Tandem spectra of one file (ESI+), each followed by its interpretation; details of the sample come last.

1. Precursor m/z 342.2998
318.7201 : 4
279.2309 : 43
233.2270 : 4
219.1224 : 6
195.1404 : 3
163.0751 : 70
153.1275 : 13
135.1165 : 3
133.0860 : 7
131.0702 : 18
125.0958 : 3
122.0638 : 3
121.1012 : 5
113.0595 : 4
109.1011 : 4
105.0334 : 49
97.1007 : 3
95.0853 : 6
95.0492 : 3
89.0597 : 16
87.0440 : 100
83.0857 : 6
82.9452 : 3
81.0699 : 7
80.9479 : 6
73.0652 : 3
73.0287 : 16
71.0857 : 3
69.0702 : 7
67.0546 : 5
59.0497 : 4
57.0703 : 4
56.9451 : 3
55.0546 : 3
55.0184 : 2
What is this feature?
Tentative composition C20H40NO3+. RT 4.7 min.
Peaks: 67.0546 C5H7+ | 69.0702 C5H9+ | 73.0287 C3H5O2+ | 81.0699 C6H9+ | 83.0857 C6H11+ | 87.0440 C4H7O2+ | 95.0853 C7H11+ | 105.0334 C7H5O+ | 109.1011 C8H13+ | 113.0595 C6H9O2+ | 121.1012 C9H13+ | 131.0702 C6H11O3+ | 153.1275 C10H17O+ (loss of C10H23NO2) | 279.2309 C18H31O2+ (loss of C2H9NO)

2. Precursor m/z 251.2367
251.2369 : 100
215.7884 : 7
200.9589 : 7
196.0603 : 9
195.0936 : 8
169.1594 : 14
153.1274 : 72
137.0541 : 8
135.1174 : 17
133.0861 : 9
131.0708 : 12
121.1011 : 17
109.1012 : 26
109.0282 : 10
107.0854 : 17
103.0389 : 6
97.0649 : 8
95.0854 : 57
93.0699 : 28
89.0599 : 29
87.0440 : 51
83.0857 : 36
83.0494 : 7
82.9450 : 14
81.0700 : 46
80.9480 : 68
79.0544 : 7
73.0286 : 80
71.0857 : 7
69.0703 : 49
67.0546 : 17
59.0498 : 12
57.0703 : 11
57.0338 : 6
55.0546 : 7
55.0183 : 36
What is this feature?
Tentative composition C17H31O+. RT 4.8 min.
Peaks: 55.0183 C3H3O+ (loss of C14H28) | 55.0546 C4H7+ (loss of C13H24O) | 57.0338 C3H5O+ (loss of C14H26) | 57.0703 C4H9+ (loss of C13H22O) | 59.0498 C3H7O+ (loss of C14H24) | 67.0546 C5H7+ (loss of C12H24O) | 69.0703 C5H9+ (loss of C12H22O) | 71.0857 C5H11+ (loss of C12H20O) | 79.0544 C6H7+ (loss of C11H24O) | 81.0700 C6H9+ (loss of C11H22O) | 83.0494 C5H7O+ (loss of C12H24) | 83.0857 C6H11+ (loss of C11H20O) | 93.0699 C7H9+ (loss of C10H22O) | 95.0854 C7H11+ (loss of C10H20O) | 97.0649 C6H9O+ (loss of C11H22) | 107.0854 C8H11+ (loss of C9H20O) | 109.1012 C8H13+ (loss of C9H18O) | 121.1011 C9H13+ (loss of C8H18O) | 135.1174 C10H15+ (loss of C7H16O) | 153.1274 C10H17O+ (loss of C7H14) | 169.1594 C11H21O+ (loss of C6H10) | 251.2369 C17H31O+ precursor
Chance of each structure: CC1(C)CCCC2(C)C(CCCO)C3CCC2C31 as [M+H]+ (5%) | 17-hydroxymargaric acid, O=C(O)CCCCCCCCCCCCCCCCO as [M+H-2H2O]+ (5%) | not listed (90%)

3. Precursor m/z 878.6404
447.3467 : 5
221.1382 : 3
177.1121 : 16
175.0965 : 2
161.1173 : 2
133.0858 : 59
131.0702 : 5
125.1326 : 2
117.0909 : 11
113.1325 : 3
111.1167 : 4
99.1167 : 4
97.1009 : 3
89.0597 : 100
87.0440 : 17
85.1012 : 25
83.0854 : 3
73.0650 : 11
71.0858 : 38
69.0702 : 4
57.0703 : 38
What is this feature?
[M+NH4]+ of C43H88O16; a weak lead is CCCCCCCCCCCCCOCCOCCOCCOCCOCCOCCOCCOCCOCCOCCOCCOCCOCCOCCOCCO or something close to it. Class: Organooxygen compounds. RT 4.8 min.
Peaks: 57.0703 C4H9+ | 71.0858 C5H11+ | 73.0650 C4H9O+ | 85.1012 C6H13+ | 87.0440 C4H7O2+ | 89.0597 C4H9O2+ | 117.0909 C6H13O2+ | 131.0702 C6H11O3+ | 177.1121 C8H17O4+ | 447.3467 C28H47O4+
Chance of each structure for C43H88O16 [M+NH4]+: CCCCCCCCCCCCCOCCOCCOCCOCCOCCOCCOCCOCCOCCOCCOCCOCCOCCOCCOCCO (28%) | CC(C)CCCCCCCCCCOCCOCCOCCOCCOCCOCCOCCOCCOCCOCCOCCOCCOCCOCCOCCO (7%) | not listed (65%)

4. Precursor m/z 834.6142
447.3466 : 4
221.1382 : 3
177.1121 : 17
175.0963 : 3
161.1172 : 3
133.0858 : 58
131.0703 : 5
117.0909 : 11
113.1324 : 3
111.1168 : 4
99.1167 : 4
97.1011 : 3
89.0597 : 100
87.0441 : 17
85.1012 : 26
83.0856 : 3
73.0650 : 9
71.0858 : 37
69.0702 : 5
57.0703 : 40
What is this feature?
Ion C41H88NO15+, likely [M+NH4]+ of C41H84O15; structure open. Class: Organooxygen compounds. RT 4.8 min.
Peaks: 57.0703 C4H9+ | 69.0702 C5H9+ | 71.0858 C5H11+ | 73.0650 C4H9O+ | 85.1012 C6H13+ | 87.0441 C4H7O2+ | 89.0597 C4H9O2+ | 117.0909 C6H13O2+ | 131.0703 C6H11O3+ | 177.1121 C8H17O4+ | 447.3466 C28H47O4+
Chance of each structure for C41H84O15 [M+NH4]+: CCCCCCCCCCCCCOCCOCCOCCOCCOCCOCCOCCOCCOCCOCCOCCOCCOCCOCCO (28%) | CC(C)CCCCCCCCCCOCCOCCOCCOCCOCCOCCOCCOCCOCCOCCOCCOCCOCCOCCO (6%) | not listed (66%)

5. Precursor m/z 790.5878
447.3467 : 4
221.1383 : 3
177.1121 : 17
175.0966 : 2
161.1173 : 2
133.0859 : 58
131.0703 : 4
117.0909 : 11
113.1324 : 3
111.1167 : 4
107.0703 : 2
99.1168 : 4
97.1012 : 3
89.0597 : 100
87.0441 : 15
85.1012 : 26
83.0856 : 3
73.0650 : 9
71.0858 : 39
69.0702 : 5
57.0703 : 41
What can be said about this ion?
Ion C39H84NO14+, likely [M+NH4]+ of C39H80O14; structure open. Class: Organooxygen compounds. RT 4.8 min.
Peaks: 57.0703 C4H9+ | 69.0702 C5H9+ | 71.0858 C5H11+ | 73.0650 C4H9O+ | 85.1012 C6H13+ | 87.0441 C4H7O2+ | 89.0597 C4H9O2+ | 111.1167 C8H15+ | 117.0909 C6H13O2+ | 131.0703 C6H11O3+ | 177.1121 C8H17O4+
Chance of each structure for C39H80O14 [M+NH4]+: CCCCCCCCCCCCCOCCOCCOCCOCCOCCOCCOCCOCCOCCOCCOCCOCCOCCO (26%) | CC(C)CCCCCCCCCCOCCOCCOCCOCCOCCOCCOCCOCCOCCOCCOCCOCCOCCO (5%) | not listed (69%)

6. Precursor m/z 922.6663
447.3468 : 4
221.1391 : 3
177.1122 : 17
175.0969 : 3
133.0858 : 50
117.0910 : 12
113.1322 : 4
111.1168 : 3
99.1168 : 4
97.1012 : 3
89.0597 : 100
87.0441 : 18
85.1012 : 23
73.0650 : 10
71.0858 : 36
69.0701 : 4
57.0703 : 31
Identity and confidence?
[M+NH4]+ of C45H92O17; a weak lead is CCCCCCCCCCCCCOCCOCCOCCOCCOCCOCCOCCOCCOCCOCCOCCOCCOCCOCCOCCOCCO or something close to it. RT 4.8 min.
Peaks: 57.0703 C4H9+ | 69.0701 C5H9+ | 71.0858 C5H11+ | 73.0650 C4H9O+ | 85.1012 C6H13+ | 87.0441 C4H7O2+ | 89.0597 C4H9O2+ | 117.0910 C6H13O2+ | 177.1122 C8H17O4+ | 447.3468 C28H47O4+
Chance of each structure for C45H92O17 [M+NH4]+: CCCCCCCCCCCCCOCCOCCOCCOCCOCCOCCOCCOCCOCCOCCOCCOCCOCCOCCOCCOCCO (33%) | CC(C)CCCCCCCCCCOCCOCCOCCOCCOCCOCCOCCOCCOCCOCCOCCOCCOCCOCCOCCOCCO (9%) | not listed (58%)

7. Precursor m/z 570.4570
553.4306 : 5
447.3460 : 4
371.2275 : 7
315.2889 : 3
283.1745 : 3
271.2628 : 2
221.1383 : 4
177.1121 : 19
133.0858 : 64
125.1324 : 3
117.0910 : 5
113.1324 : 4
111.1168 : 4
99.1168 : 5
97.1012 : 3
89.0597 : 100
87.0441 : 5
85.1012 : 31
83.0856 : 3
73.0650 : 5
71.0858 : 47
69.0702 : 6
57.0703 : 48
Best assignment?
[M+NH4]+ of C29H60O9; a weak lead is CCCCCCCCCCCCCOCCOCCOCCOCCOCCOCCOCCOCCO or something close to it. Class: Organooxygen compounds. RT 4.8 min.
Peaks: 57.0703 C4H9+ | 69.0702 C5H9+ | 71.0858 C5H11+ | 73.0650 C4H9O+ | 85.1012 C6H13+ | 87.0441 C4H7O2+ | 89.0597 C4H9O2+ | 99.1168 C7H15+ | 117.0910 C6H13O2+ | 177.1121 C8H17O4+ | 371.2275 C16H35O9+ (loss of C13H29N) | 553.4306 C29H61O9+ (loss of NH3)
Chance of each structure for C29H60O9 [M+NH4]+: CCCCCCCCCCCCCOCCOCCOCCOCCOCCOCCOCCOCCO (41%) | CC(C)CCCCCCCCCCOCCOCCOCCOCCOCCOCCOCCOCCO (10%) | not listed (49%)

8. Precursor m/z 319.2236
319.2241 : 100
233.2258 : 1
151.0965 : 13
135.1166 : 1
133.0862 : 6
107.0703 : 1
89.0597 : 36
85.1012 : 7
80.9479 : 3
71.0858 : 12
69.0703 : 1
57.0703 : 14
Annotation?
Tentative composition C18H32NaO3+. Another ion of the same compound would help confirm this. RT 4.8 min.
Peaks: 57.0703 C4H9+ | 71.0858 C5H11+ | 85.1012 C6H13+ | 319.2241 C18H32NaO3+ precursor

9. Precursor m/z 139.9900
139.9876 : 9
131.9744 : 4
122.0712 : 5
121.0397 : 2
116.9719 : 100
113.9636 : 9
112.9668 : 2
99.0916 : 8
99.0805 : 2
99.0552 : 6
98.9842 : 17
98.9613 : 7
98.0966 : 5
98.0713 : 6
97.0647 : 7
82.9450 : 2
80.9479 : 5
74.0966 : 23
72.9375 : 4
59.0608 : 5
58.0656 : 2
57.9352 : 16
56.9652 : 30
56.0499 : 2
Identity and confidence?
Reads as inorganic or metal-containing ion. RT 4.8 min.

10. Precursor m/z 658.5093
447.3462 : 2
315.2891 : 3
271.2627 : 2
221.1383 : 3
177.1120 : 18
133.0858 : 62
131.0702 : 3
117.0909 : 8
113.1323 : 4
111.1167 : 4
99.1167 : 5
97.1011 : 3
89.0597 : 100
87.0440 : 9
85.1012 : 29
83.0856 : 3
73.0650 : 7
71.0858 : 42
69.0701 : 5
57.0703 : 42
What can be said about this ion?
[M+NH4]+ of C33H68O11; a weak lead is C13-Alcohol-10-ethoxylate, CCCCCCCCCCCCCOCCOCCOCCOCCOCCOCCOCCOCCOCCOCCO or something close to it. Class: Organooxygen compounds. RT 4.8 min.
Peaks: 57.0703 C4H9+ | 69.0701 C5H9+ | 71.0858 C5H11+ | 73.0650 C4H9O+ | 85.1012 C6H13+ | 87.0440 C4H7O2+ | 89.0597 C4H9O2+ | 99.1167 C7H15+ | 111.1167 C8H15+ | 113.1323 C8H17+ | 117.0909 C6H13O2+ | 177.1120 C8H17O4+
Chance of each structure for C33H68O11 [M+NH4]+: C13-Alcohol-10-ethoxylate, CCCCCCCCCCCCCOCCOCCOCCOCCOCCOCCOCCOCCOCCOCCO (38%) | CC(C)CCCCCCCCCCOCCOCCOCCOCCOCCOCCOCCOCCOCCOCCO (4%) | not listed (58%)

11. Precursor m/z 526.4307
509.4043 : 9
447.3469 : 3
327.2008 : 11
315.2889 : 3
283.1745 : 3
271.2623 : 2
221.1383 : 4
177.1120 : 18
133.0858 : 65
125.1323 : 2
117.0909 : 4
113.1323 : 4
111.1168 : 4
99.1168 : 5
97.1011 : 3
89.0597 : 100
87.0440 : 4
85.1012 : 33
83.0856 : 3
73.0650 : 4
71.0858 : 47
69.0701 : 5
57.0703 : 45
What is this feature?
[M+NH4]+ of C27H56O8; a weak lead is CCCCCCCCCCCCCOCCOCCOCCOCCOCCOCCOCCO or something close to it. Class: Organooxygen compounds. RT 4.9 min.
Peaks: 57.0703 C4H9+ | 69.0701 C5H9+ | 71.0858 C5H11+ | 73.0650 C4H9O+ | 85.1012 C6H13+ | 99.1168 C7H15+ | 111.1168 C8H15+ | 117.0909 C6H13O2+ | 327.2008 C14H31O8+ (loss of C13H29N) | 509.4043 C27H57O8+ (loss of NH3)
Chance of each structure for C27H56O8 [M+NH4]+: CCCCCCCCCCCCCOCCOCCOCCOCCOCCOCCOCCO (69%) | CC(C)CCCCCCCCCCOCCOCCOCCOCCOCCOCCOCCO (4%) | not listed (27%)

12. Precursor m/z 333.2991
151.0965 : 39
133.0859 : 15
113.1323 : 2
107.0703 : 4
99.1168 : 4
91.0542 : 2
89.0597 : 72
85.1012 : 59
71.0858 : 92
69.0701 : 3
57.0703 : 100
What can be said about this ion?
[M+H]+ of C19H40O4; a weak lead is 2-[2-(2-tridecoxyethoxy)ethoxy]ethanol, CCCCCCCCCCCCCOCCOCCOCCO or something close to it. Class: Organooxygen compounds. RT 4.9 min.
Peaks: 57.0703 C4H9+ | 71.0858 C5H11+ | 85.1012 C6H13+ | 107.0703 C4H11O3+ | 151.0965 C6H15O4+ (loss of C13H26)
Chance of each structure for C19H40O4 [M+H]+: 2-[2-(2-tridecoxyethoxy)ethoxy]ethanol, CCCCCCCCCCCCCOCCOCCOCCO (65%) | 2-[2-[2-(11-methyldodecoxy)ethoxy]ethoxy]ethanol, CC(C)CCCCCCCCCCOCCOCCOCCO (4%) | not listed (31%)

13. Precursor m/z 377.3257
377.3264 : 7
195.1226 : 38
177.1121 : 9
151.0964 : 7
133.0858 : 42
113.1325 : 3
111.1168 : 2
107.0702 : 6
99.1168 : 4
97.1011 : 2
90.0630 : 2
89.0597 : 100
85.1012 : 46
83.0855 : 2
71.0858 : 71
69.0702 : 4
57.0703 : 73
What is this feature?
[M+H]+ of C21H44O5; a weak lead is 2-[2-[2-(2-tridecoxyethoxy)ethoxy]ethoxy]ethanol, CCCCCCCCCCCCCOCCOCCOCCOCCO or something close to it. Class: Organooxygen compounds. RT 4.9 min.
Peaks: 57.0703 C4H9+ | 69.0702 C5H9+ | 71.0858 C5H11+ | 85.1012 C6H13+ | 99.1168 C7H15+ | 107.0702 C4H11O3+ | 151.0964 C6H15O4+ | 195.1226 C8H19O5+ (loss of C13H26) | 377.3264 C21H45O5+ precursor
Chance of each structure for C21H44O5 [M+H]+: 2-[2-[2-(2-tridecoxyethoxy)ethoxy]ethoxy]ethanol, CCCCCCCCCCCCCOCCOCCOCCOCCO (58%) | not listed (42%)

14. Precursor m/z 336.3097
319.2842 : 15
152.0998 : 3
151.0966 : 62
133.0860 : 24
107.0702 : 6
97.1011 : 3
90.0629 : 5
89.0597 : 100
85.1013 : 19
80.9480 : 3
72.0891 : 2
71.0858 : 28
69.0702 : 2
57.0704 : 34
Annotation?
[M+NH4]+ of C18H38O4; probably Triethylene Glycol Monododecyl Ether, CCCCCCCCCCCCOCCOCCOCCO or a near isomer. Class: Organooxygen compounds. RT 5.0 min.
Peaks: 57.0704 C4H9+ | 71.0858 C5H11+ | 85.1013 C6H13+ | 107.0702 C4H11O3+ | 151.0966 C6H15O4+ (loss of C12H27N) | 319.2842 C18H39O4+ (loss of NH3)
Chance of each structure for C18H38O4 [M+NH4]+: Triethylene Glycol Monododecyl Ether, CCCCCCCCCCCCOCCOCCOCCO (79%) | 2-[2-[2-(10-methylundecoxy)ethoxy]ethoxy]ethanol, CC(C)CCCCCCCCCOCCOCCOCCO (3%) | not listed (18%)

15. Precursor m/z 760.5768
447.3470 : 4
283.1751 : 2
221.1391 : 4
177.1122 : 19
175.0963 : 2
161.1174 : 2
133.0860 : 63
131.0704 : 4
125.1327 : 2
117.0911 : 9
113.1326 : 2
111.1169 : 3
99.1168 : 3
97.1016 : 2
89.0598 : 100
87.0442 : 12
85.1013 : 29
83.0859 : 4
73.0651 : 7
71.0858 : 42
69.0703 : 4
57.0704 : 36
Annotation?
[M+NH4]+ of C38H78O13; a weak lead is CCCCCCCCCCCCCCOCCOCCOCCOCCOCCOCCOCCOCCOCCOCCOCCOCCO or something close to it. Class: Organooxygen compounds. RT 5.0 min.
Peaks: 57.0704 C4H9+ | 71.0858 C5H11+ | 73.0651 C4H9O+ | 85.1013 C6H13+ | 87.0442 C4H7O2+ | 89.0598 C4H9O2+ | 117.0911 C6H13O2+ | 177.1122 C8H17O4+ | 221.1391 C10H21O5+
Chance of each structure for C38H78O13 [M+NH4]+: CCCCCCCCCCCCCCOCCOCCOCCOCCOCCOCCOCCOCCOCCOCCOCCOCCO (53%) | not listed (47%)

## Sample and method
Source given for the study: environmental samples
Acquired on: Q Exactive
Preparation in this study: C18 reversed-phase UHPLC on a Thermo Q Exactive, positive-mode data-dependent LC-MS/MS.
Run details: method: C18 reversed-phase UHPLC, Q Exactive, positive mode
Title: EMP 500 Metabolomics
